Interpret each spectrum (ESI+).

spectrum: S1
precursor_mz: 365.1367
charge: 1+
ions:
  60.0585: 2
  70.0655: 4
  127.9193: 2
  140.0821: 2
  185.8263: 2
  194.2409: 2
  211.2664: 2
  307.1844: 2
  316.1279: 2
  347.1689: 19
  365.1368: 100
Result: Small ions: 140.0821 C6H10N3O+, 70.0655 C4H8N+. Possible markers: 70.0655 (proline immonium). No formula scored well. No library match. Observed at 1.7 min.

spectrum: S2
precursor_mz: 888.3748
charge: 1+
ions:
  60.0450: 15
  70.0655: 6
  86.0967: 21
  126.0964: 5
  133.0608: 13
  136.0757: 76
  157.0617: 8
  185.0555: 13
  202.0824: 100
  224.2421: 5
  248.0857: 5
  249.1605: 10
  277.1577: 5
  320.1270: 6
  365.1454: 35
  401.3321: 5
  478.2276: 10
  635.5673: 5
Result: Ion C39H54N9O15+, likely [M+H]+ of C39H53N9O15; structure open. Estimated probability 0.90. Observed at 2.4 min.
Peak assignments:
249.1605 = C14H21N2O2+
202.0824 = C7H12N3O4+
185.0555 = C7H9N2O4+
157.0617 = C6H9N2O3+
136.0757 = C8H10NO+
133.0608 = C4H9N2O3+
86.0967 = C5H12N+
70.0655 = C4H8N+
60.0450 = C2H6NO+

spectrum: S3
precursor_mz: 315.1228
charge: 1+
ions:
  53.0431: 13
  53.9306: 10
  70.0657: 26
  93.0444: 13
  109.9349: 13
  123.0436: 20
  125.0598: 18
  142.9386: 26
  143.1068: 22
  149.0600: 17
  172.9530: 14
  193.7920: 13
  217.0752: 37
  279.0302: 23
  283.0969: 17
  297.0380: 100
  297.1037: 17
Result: Mass differences fit CH4O to 283.0969. Small ions: 143.1068 C8H15O2+, 125.0598 C7H9O2+, 93.0444 C5H5N2+, 70.0657 C4H8N+. Possible markers: 70.0657 (proline immonium). No formula scored well. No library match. Observed at 0.7 min.

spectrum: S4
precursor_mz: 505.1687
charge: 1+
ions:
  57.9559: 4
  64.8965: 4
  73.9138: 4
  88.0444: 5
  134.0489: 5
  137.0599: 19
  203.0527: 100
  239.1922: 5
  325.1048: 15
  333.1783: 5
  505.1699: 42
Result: [M+Na]+ of C23H30O11; a weak lead is Hovetrichoside A, COc1cc(C(CO)C(OC2OC(CO)C(O)C(O)C2O)c2ccc(O)c(OC)c2)ccc1O or something close to it. Likely class: Stilbenes. Estimated probability 0.59. Observed at 1.4 min.
Possible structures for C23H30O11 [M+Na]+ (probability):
0.59 Hovetrichoside A, COc1cc(C(CO)C(OC2OC(CO)C(O)C(O)C2O)c2ccc(O)c(OC)c2)ccc1O
0.41 none of these
Peak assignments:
505.1699 = C23H30NaO11+ (precursor)
325.1048 = C17H18NaO5+ (loss of C6H12O6)
203.0527 = C6H12NaO6+
137.0599 = C8H9O2+

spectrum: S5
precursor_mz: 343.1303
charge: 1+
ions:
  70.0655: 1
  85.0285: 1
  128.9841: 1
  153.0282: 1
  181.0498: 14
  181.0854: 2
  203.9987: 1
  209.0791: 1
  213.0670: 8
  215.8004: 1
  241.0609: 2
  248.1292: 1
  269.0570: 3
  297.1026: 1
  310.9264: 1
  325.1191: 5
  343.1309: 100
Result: Mass differences fit H2O to 325.1191. Small ions: 85.0285 C4H5O2+, 70.0655 C4H8N+. No formula scored well. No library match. Observed at 2.3 min.

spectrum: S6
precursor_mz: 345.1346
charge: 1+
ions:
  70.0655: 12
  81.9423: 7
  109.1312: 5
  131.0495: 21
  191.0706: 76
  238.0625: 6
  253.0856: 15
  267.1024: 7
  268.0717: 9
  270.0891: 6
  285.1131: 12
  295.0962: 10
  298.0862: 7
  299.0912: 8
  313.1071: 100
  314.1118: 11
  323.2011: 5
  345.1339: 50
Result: Mass differences fit C2H4O2 to 285.1131. Small ions: 70.0655 C4H8N+. No formula scored well. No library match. Observed at 2.0 min.

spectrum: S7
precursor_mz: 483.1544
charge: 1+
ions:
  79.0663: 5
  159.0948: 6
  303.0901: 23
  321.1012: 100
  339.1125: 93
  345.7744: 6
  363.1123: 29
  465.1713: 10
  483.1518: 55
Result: Mass differences fit C6H10O5 to 321.1012, C6H12O6 to 303.0901. Tentative formulas, best first: C20H27N4O8S+ (80% of fragment height). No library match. Observed at 1.3 min.

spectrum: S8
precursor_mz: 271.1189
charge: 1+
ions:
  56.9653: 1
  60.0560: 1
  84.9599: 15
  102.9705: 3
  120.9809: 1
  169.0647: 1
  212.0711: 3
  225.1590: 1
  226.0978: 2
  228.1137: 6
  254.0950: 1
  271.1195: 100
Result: Mass differences fit HNCO to 228.1137, CH3NO to 226.0978. No formula scored well. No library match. Observed at 1.5 min.

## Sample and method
Organism: Homo sapiens
Instrument: Q Exactive
Preparation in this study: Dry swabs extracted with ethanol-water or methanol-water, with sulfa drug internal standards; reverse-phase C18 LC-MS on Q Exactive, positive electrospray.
Treatment: bacteriophage therapy with antibiotics
Material: saliva swab
Method: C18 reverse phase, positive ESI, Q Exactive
Clinical group: Staphylococcus aureus device infection
Time: day 19
Extract: methanol-water (4:1)
Study: Bacteriophage
MassIVE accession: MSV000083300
